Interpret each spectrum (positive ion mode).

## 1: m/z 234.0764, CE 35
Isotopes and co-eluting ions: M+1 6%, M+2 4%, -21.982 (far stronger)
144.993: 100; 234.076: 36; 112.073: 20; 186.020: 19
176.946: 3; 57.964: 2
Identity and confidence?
[M+Na]+ of C7H17NO4S; best candidate, uncertain: C[N+](C)(CCO)CCCS(=O)(=O)[O-]. Elutes at 11.7 min.
Candidates for C7H17NO4S [M+Na]+, with the chance of each: 52% C[N+](C)(CCO)CCCS(=O)(=O)[O-] | 48% none of these
Assigned peaks: 112.073 C4H11NNaO+ | 144.993 C3H6NaO3S+ loss of C4H11NO | 234.076 C7H17NNaO4S+ precursor

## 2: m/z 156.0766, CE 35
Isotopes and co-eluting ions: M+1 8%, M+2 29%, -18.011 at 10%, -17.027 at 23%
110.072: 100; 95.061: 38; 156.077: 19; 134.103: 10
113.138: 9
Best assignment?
C6H10N3O2+; most likely C6H9N3O2 as [M+H]+. No structure assigned. Elutes at 12.0 min.
Candidates for C6H9N3O2 [M+H]+, with the chance of each: 38% histidine, NC(Cc1c[nH]cn1)C(=O)O | 10% 3-Imidazolyl-alanine, NC(Cc1ncc[nH]1)C(=O)O | 3% Cc1ncc(N)n1CC(=O)O (in silico) | 49% none of these
Assigned peaks: 95.061 C5H7N2+ loss of CH3NO2 | 110.072 C5H8N3+ loss of CH2O2 | 156.077 C6H10N3O2+ precursor

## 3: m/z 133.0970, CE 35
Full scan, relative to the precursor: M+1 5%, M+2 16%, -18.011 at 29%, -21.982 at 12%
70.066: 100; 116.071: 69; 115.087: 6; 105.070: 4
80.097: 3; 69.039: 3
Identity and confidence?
Likely Ornithine, NCCCC(N)C(=O)O (C5H12N2O2, [M+H]+). Elutes at 11.6 min.
Candidates for C5H12N2O2 [M+H]+, with the chance of each: 83% Ornithine, NCCCC(N)C(=O)O | 17% none of these
Assigned peaks: 70.066 C4H8N+ loss of CH5NO2 | 115.087 C5H11N2O+ loss of H2O | 116.071 C5H10NO2+ loss of NH3

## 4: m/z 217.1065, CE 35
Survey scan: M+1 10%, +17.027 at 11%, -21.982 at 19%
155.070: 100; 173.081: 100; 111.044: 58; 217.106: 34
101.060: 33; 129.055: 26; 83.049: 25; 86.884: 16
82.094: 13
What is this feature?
C10H17O5+; most likely C10H16O5 as [M+H]+. No structure assigned. Elutes at 12.4 min.
Candidates, with the chance of each: 30% Lactone G (AA-DEG), O=C1CCCCC(=O)OCCOCCO1 as [M+H]+ | 17% bis(2-hydroxyethyl) hexanedioate, O=C(CCCCC(=O)OCCO)OCCO as [M+H-H2O]+ | 53% none of these
Assigned peaks: 83.049 C5H7O+ | 101.060 C5H9O2+ | 111.044 C6H7O2+ | 129.055 C6H9O3+ loss of C4H8O2 | 155.070 C8H11O3+ loss of C2H6O2 | 173.081 C8H13O4+ loss of C2H4O | 217.106 C10H17O5+ precursor

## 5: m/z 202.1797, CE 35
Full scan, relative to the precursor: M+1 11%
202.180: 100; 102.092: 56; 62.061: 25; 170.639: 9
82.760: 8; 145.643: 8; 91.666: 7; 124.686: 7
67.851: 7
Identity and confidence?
[M+H]+ of C11H23NO2; probably 4-Hydroxy-1-(2-hydroxyethyl)-2,2,6,6-tetramethylpiperidine, CC1(C)CC(O)CC(C)(C)N1CCO or a near isomer. Elutes at 11.9 min.
Candidates for C11H23NO2 [M+H]+, with the chance of each: 35% 4-Hydroxy-1-(2-hydroxyethyl)-2,2,6,6-tetramethylpiperidine, CC1(C)CC(O)CC(C)(C)N1CCO | 65% none of these
Assigned peaks: 62.061 C2H8NO+ | 102.092 C5H12NO+ | 202.180 C11H24NO2+ precursor

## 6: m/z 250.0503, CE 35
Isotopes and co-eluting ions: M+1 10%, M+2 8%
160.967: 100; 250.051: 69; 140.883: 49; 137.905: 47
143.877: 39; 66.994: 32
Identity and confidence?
Likely inorganic or metal-containing ion. Elutes at 11.9 min.

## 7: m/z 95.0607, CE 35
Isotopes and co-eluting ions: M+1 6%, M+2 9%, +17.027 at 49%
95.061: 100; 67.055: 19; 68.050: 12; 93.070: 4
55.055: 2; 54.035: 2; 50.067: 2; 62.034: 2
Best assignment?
C5H7N2+; most likely C5H6N2 as [M+H]+. No structure assigned. Elutes at 12.3 min.

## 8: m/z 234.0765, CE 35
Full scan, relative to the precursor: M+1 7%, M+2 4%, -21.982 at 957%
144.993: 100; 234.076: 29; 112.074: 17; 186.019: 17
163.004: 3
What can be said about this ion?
[M+Na]+ of C7H17NO4S; best candidate, uncertain: C[N+](C)(CCO)CCCS(=O)(=O)[O-]. Elutes at 12.8 min.
Candidates for C7H17NO4S [M+Na]+, with the chance of each: 53% C[N+](C)(CCO)CCCS(=O)(=O)[O-] | 47% none of these
Assigned peaks: 112.074 C4H11NNaO+ | 144.993 C3H6NaO3S+ loss of C4H11NO | 234.076 C7H17NNaO4S+ precursor

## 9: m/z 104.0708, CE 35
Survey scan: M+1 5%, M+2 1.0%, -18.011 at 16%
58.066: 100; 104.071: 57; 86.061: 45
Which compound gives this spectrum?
[M+H]+ of C4H9NO2; a weak lead is 3-aminoisobutanoic acid, CC(CN)C(=O)O or something close to it. Elutes at 12.0 min.
Candidates for C4H9NO2 [M+H]+, with the chance of each: 35% 3-aminoisobutanoic acid, CC(CN)C(=O)O | 65% none of these
Assigned peaks: 58.066 C3H8N+ loss of CH2O2 | 86.061 C4H8NO+ loss of H2O | 104.071 C4H10NO2+ precursor

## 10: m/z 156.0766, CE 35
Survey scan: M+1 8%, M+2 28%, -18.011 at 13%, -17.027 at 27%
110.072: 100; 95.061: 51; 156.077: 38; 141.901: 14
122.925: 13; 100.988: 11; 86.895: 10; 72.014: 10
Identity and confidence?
C6H10N3O2+; most likely C6H9N3O2 as [M+H]+. No structure assigned. Elutes at 12.4 min.
Candidates for C6H9N3O2 [M+H]+, with the chance of each: 48% histidine, NC(Cc1c[nH]cn1)C(=O)O | 7% 3-Imidazolyl-alanine, NC(Cc1ncc[nH]1)C(=O)O | 4% Cc1ncc(N)n1CC(=O)O (in silico) | 41% none of these
Assigned peaks: 95.061 C5H7N2+ loss of CH3NO2 | 110.072 C5H8N3+ loss of CH2O2 | 156.077 C6H10N3O2+ precursor

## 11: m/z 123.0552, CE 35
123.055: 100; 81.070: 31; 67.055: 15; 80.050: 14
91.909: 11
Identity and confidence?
C6H7N2O+; most likely C6H6N2O as [M+H]+. No structure assigned. The spectrum may be mixed. Elutes at 11.8 min.

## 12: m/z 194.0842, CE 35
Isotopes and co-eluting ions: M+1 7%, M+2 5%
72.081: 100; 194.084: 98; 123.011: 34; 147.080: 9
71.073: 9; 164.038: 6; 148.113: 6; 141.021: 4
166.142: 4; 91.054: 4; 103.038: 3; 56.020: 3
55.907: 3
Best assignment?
Ion formula probably C7H16NO3S+. Elutes at 11.9 min.
Assigned peaks: 72.081 C4H10N+ | 123.011 C3H7O3S+ loss of C4H9N | 164.038 C5H10NO3S+ loss of C2H6 | 194.084 C7H16NO3S+ precursor

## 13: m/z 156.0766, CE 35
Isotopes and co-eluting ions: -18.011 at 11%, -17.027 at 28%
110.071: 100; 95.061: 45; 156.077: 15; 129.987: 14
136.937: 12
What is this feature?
C6H10N3O2+; most likely C6H9N3O2 as [M+H]+. No structure assigned. Elutes at 12.8 min.
Candidates for C6H9N3O2 [M+H]+, with the chance of each: 39% histidine, NC(Cc1c[nH]cn1)C(=O)O | 7% 3-Imidazolyl-alanine, NC(Cc1ncc[nH]1)C(=O)O | 3% Cc1ncc(N)n1CC(=O)O (in silico) | 51% none of these
Assigned peaks: 95.061 C5H7N2+ loss of CH3NO2 | 110.071 C5H8N3+ loss of CH2O2 | 156.077 C6H10N3O2+ precursor

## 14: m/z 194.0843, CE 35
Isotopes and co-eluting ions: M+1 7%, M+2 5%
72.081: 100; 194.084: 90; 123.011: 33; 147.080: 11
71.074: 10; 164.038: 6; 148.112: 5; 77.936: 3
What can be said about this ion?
Ion formula probably C7H16NO3S+. Elutes at 11.5 min.
Assigned peaks: 72.081 C4H10N+ | 123.011 C3H7O3S+ loss of C4H9N | 164.038 C5H10NO3S+ loss of C2H6 | 194.084 C7H16NO3S+ precursor

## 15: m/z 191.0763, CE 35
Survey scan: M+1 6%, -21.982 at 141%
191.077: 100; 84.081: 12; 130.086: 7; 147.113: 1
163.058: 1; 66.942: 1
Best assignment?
Not annotated. Elutes at 12.9 min.

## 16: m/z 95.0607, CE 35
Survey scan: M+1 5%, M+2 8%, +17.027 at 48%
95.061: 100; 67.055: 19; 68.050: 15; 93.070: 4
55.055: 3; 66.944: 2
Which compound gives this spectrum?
C5H7N2+; most likely C5H6N2 as [M+H]+. No structure assigned. Elutes at 11.7 min.

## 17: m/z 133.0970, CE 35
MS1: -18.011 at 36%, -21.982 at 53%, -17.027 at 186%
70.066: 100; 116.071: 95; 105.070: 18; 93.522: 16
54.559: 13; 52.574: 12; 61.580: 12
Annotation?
Likely Ornithine, NCCCC(N)C(=O)O (C5H12N2O2, [M+H]+). Elutes at 12.0 min.
Candidates for C5H12N2O2 [M+H]+, with the chance of each: 82% Ornithine, NCCCC(N)C(=O)O | 18% none of these
Assigned peaks: 70.066 C4H8N+ loss of CH5NO2 | 116.071 C5H10NO2+ loss of NH3

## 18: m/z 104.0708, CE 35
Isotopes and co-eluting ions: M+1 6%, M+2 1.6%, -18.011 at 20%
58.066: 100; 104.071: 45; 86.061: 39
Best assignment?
[M+H]+ of C4H9NO2; a weak lead is 3-aminoisobutanoic acid, CC(CN)C(=O)O or something close to it. Elutes at 12.8 min.
Candidates for C4H9NO2 [M+H]+, with the chance of each: 35% 3-aminoisobutanoic acid, CC(CN)C(=O)O | 65% none of these
Assigned peaks: 58.066 C3H8N+ loss of CH2O2 | 86.061 C4H8NO+ loss of H2O | 104.071 C4H10NO2+ precursor

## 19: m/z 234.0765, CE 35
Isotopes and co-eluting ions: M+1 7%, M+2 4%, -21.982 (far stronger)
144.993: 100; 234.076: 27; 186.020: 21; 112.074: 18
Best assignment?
[M+Na]+ of C7H17NO4S; best candidate, uncertain: C[N+](C)(CCO)CCCS(=O)(=O)[O-]. Elutes at 12.4 min.
Candidates for C7H17NO4S [M+Na]+, with the chance of each: 52% C[N+](C)(CCO)CCCS(=O)(=O)[O-] | 48% none of these
Assigned peaks: 112.074 C4H11NNaO+ | 144.993 C3H6NaO3S+ loss of C4H11NO | 234.076 C7H17NNaO4S+ precursor

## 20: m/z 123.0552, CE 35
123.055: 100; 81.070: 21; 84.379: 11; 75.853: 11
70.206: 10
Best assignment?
Ion formula C6H7N2O+; adduct and structure open. A better scan would help confirm this. The spectrum may be mixed. Elutes at 12.2 min.

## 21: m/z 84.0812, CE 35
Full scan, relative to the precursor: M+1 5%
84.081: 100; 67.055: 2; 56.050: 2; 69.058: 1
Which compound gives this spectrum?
C5H10N+; most likely C5H9N as [M+H]+. No structure assigned. Elutes at 12.9 min.
Assigned peaks: 56.050 C3H6N+ loss of C2H4 | 67.055 C5H7+ loss of NH3 | 84.081 C5H10N+ precursor

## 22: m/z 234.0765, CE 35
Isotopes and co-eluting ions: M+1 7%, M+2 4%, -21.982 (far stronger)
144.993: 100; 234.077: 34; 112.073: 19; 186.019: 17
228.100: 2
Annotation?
[M+Na]+ of C7H17NO4S; best candidate, uncertain: C[N+](C)(CCO)CCCS(=O)(=O)[O-]. Likely class: Organic sulfonic acids and derivatives. Elutes at 12.0 min.
Candidates for C7H17NO4S [M+Na]+, with the chance of each: 53% C[N+](C)(CCO)CCCS(=O)(=O)[O-] | 47% none of these
Assigned peaks: 112.073 C4H11NNaO+ | 144.993 C3H6NaO3S+ loss of C4H11NO | 234.077 C7H17NNaO4S+ precursor

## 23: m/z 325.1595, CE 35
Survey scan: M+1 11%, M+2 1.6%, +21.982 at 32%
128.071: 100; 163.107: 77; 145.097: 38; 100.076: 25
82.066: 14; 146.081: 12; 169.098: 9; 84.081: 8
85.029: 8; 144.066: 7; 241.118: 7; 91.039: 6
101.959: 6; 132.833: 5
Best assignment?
[M+H]+ of C12H24N2O8; probably 5-(beta-galactosyloxy)-lysine, NCC(CCC(N)C(=O)O)OC1OC(CO)C(O)C(O)C1O or a near isomer. Elutes at 12.2 min.
Candidates for C12H24N2O8 [M+H]+, with the chance of each: 72% 5-(beta-galactosyloxy)-lysine, NCC(CCC(N)C(=O)O)OC1OC(CO)C(O)C(O)C1O | 4% Galactosylhydroxylysine, NCCCCC(C(=O)O)N(O)C1OC(CO)C(O)C(O)C1O | 24% none of these
Assigned peaks: 82.066 C5H8N+ | 84.081 C5H10N+ | 85.029 C4H5O2+ | 91.039 C3H7O3+ | 100.076 C5H10NO+ | 128.071 C6H10NO2+ | 144.066 C6H10NO3+ | 145.097 C6H13N2O2+ | 146.081 C6H12NO3+ | 163.107 C6H15N2O3+ | 169.098 C8H13N2O2+ | 241.118 C11H17N2O4+ loss of CH8O4

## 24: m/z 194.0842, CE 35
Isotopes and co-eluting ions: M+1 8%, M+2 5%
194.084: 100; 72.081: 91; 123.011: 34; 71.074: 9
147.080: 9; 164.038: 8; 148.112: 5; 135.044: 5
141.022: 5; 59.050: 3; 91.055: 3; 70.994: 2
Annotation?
Ion formula probably C7H16NO3S+. Elutes at 12.3 min.
Assigned peaks: 72.081 C4H10N+ | 123.011 C3H7O3S+ loss of C4H9N | 164.038 C5H10NO3S+ loss of C2H6 | 194.084 C7H16NO3S+ precursor

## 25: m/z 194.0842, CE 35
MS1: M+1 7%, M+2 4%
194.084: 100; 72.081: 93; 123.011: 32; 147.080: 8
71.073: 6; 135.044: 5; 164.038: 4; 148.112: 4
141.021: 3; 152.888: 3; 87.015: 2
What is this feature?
Ion formula probably C7H16NO3S+. Elutes at 12.7 min.
Assigned peaks: 72.081 C4H10N+ | 123.011 C3H7O3S+ loss of C4H9N | 164.038 C5H10NO3S+ loss of C2H6 | 194.084 C7H16NO3S+ precursor

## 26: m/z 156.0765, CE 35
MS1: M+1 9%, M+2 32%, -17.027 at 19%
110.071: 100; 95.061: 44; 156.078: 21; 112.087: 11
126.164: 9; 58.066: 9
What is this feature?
C6H10N3O2+; most likely C6H9N3O2 as [M+H]+. No structure assigned. Elutes at 11.6 min.
Candidates for C6H9N3O2 [M+H]+, with the chance of each: 36% histidine, NC(Cc1c[nH]cn1)C(=O)O | 64% none of these
Assigned peaks: 58.066 C3H8N+ loss of C3H2N2O2 | 95.061 C5H7N2+ loss of CH3NO2 | 110.071 C5H8N3+ loss of CH2O2 | 112.087 C5H10N3+ loss of CO2 | 156.078 C6H10N3O2+ precursor

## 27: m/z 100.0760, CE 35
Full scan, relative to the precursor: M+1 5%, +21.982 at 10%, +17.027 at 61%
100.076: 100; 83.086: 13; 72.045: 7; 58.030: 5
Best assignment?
Ion formula C5H10NO+; adduct and structure open. Elutes at 12.5 min.

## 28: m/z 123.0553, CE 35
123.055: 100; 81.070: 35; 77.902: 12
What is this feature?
Ion formula C6H7N2O+; adduct and structure open. A better scan would help confirm this. The spectrum may be mixed. Elutes at 12.5 min.

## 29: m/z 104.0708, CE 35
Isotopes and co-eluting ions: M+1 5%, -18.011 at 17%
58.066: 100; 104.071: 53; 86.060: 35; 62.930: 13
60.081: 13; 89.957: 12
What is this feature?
C4H10NO2+; most likely C4H9NO2 as [M+H]+. No structure assigned. Elutes at 12.4 min.
Candidates for C4H9NO2 [M+H]+, with the chance of each: 6% 2-(dimethylamino)-2-hydroxyacetaldehyde, CN(C)C(O)C=O | 3% N-Methyl-alanine, CNC(C)C(=O)O | 3% 3-amino-1-hydroxybutan-2-one, CC(N)C(=O)CO | 88% none of these
Assigned peaks: 58.066 C3H8N+ loss of CH2O2 | 60.081 C3H10N+ loss of CO2 | 86.060 C4H8NO+ loss of H2O | 104.071 C4H10NO2+ precursor

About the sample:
Species: Mus musculus
MS platform: Thermo Q Exactive Orbitrap
Material: placenta
Genotype: wild type
Method: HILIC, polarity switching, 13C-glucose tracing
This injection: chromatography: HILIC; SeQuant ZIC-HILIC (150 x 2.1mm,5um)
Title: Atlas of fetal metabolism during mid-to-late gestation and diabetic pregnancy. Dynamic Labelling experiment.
